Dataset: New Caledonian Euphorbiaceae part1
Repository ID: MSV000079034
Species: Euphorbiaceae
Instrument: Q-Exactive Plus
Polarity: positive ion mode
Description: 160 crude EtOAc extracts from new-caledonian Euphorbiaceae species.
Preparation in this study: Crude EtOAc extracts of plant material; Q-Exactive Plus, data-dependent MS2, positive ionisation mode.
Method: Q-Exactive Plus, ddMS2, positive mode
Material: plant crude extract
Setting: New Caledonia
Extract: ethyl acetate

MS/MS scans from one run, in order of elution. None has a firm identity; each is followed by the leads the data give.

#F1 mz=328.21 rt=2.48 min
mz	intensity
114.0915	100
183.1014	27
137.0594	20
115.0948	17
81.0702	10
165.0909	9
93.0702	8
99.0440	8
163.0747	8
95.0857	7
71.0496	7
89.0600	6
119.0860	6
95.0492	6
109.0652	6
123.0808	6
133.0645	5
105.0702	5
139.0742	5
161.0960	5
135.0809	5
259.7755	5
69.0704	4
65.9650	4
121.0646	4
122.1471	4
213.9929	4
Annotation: Small ions: 114.0915 C6H12NO+, 93.0702 C7H9+, 81.0702 C6H9+.

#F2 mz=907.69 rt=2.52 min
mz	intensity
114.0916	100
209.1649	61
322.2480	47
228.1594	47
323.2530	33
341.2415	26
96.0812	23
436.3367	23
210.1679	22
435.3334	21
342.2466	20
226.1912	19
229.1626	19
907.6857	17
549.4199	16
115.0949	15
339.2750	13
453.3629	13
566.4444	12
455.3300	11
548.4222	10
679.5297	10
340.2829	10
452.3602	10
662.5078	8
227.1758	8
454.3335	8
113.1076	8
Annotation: Small ions: 114.0916 C6H12NO+, 113.1076 C6H13N2+, 96.0812 C6H10N+.

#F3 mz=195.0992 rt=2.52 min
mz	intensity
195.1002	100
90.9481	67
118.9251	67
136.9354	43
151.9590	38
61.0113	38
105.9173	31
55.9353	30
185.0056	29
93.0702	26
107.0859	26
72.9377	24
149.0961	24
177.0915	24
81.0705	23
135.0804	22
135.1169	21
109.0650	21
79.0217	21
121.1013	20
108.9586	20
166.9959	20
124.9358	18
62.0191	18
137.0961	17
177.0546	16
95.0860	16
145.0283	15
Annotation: Small ions: 95.0860 C7H11+, 81.0705 C6H9+.

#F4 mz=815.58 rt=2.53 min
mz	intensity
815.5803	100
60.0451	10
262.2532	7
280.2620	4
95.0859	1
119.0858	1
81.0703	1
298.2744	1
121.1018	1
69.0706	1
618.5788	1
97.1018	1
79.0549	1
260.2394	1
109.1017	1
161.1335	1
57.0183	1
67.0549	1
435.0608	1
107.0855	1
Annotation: Small ions: 119.0858 C9H11+, 95.0859 C7H11+, 81.0703 C6H9+.

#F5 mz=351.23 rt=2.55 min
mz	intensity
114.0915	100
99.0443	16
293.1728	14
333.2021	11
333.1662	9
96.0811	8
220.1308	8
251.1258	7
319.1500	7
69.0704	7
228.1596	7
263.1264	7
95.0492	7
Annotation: Small ions: 114.0915 C6H12NO+, 99.0443 C5H7O2+, 96.0811 C6H10N+.

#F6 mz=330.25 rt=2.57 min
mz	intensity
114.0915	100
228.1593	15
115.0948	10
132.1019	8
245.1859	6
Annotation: Small ions: 114.0915 C6H12NO+.

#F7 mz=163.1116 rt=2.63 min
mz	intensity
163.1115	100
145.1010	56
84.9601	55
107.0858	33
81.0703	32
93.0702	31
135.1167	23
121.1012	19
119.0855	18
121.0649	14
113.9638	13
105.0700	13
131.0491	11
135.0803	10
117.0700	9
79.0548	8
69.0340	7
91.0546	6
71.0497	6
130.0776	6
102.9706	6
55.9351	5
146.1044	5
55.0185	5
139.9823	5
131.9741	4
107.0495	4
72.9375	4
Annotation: Small ions: 107.0858 C8H11+, 93.0702 C7H9+, 81.0703 C6H9+.

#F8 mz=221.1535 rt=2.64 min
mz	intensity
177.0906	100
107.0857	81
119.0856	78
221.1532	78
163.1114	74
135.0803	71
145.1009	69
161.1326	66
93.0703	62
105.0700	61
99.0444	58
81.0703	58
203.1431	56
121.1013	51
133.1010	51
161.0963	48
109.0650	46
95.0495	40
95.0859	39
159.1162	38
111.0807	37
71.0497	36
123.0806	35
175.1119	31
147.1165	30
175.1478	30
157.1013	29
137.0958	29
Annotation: Small ions: 135.0803 C9H11O+, 119.0856 C9H11+, 107.0857 C8H11+.

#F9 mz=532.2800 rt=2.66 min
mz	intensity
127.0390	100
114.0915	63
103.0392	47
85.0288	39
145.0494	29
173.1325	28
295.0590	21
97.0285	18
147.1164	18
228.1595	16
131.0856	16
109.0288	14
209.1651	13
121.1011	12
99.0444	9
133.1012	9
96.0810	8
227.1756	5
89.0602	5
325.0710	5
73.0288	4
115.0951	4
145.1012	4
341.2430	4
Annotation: Small ions: 127.0390 C6H7O3+, 114.0915 C6H12NO+, 103.0392 C4H7O3+.

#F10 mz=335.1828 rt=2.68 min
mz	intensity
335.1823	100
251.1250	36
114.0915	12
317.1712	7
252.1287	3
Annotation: Small ions: 114.0915 C6H12NO+.

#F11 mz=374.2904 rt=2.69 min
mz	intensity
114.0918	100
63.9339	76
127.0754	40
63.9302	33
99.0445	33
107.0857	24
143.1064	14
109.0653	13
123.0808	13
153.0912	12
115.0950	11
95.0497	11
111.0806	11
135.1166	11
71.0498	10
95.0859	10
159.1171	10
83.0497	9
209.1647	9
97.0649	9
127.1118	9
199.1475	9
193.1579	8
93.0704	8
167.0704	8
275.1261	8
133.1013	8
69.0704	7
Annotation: Small ions: 127.0754 C7H11O2+, 114.0918 C6H12NO+, 99.0445 C5H7O2+.

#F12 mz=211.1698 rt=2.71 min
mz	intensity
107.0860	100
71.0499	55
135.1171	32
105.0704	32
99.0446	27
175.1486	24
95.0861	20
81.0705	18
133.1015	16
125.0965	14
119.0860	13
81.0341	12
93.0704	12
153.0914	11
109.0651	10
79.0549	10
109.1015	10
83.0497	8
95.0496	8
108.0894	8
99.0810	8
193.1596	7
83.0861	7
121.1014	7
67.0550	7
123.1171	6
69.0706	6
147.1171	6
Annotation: Small ions: 107.0860 C8H11+, 99.0446 C5H7O2+, 95.0861 C7H11+.

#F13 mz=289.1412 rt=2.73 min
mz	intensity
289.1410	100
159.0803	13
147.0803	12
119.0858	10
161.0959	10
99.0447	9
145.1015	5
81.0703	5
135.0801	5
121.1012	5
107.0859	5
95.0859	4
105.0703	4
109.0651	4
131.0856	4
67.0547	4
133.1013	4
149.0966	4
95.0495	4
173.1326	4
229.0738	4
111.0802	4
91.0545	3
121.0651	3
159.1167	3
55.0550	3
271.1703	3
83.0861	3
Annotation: Small ions: 161.0959 C11H13O+, 147.0803 C10H11O+, 119.0858 C9H11+.

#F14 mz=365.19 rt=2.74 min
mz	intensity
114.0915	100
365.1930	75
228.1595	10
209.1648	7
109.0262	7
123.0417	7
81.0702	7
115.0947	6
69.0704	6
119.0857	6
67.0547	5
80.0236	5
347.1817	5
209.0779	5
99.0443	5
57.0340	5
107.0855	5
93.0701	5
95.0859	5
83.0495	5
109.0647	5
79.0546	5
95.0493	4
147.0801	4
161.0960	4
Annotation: Small ions: 114.0915 C6H12NO+, 81.0702 C6H9+, 69.0704 C5H9+.

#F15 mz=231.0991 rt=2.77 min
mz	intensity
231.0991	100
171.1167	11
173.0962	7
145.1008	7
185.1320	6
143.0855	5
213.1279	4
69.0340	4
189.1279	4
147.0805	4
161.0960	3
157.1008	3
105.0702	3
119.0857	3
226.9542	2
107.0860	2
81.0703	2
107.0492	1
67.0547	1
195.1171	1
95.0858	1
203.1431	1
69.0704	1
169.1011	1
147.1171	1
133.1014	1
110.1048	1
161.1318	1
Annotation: Small ions: 161.0960 C11H13O+, 105.0702 C8H9+, 69.0340 C4H5O+.

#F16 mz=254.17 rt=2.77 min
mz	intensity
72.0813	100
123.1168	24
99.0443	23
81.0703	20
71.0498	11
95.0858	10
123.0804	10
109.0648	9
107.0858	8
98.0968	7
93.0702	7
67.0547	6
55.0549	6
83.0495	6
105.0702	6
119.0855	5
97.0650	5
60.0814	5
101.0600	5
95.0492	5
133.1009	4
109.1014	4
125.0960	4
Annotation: Small ions: 123.1168 C9H15+, 81.0703 C6H9+, 72.0813 C4H10N+.

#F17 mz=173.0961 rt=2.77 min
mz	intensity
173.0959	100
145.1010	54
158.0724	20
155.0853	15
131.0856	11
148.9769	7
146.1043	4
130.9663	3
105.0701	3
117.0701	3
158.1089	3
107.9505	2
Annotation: Small ions: 155.0853 C12H11+, 131.0856 C10H11+, 105.0701 C8H9+.

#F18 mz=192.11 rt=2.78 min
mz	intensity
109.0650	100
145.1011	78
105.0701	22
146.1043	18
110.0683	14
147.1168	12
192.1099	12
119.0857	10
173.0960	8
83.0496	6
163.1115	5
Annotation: Composition C12H15O2+; not identified further. The selected precursor is its M+1 isotope peak.

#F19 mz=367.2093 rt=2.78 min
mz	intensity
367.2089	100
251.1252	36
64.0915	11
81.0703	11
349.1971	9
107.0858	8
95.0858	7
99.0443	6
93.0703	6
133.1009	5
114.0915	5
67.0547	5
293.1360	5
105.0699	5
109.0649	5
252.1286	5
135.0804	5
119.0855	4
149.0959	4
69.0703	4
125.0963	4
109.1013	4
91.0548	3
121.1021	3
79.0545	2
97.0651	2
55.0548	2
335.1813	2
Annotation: Small ions: 107.0858 C8H11+, 95.0858 C7H11+, 81.0703 C6H9+.
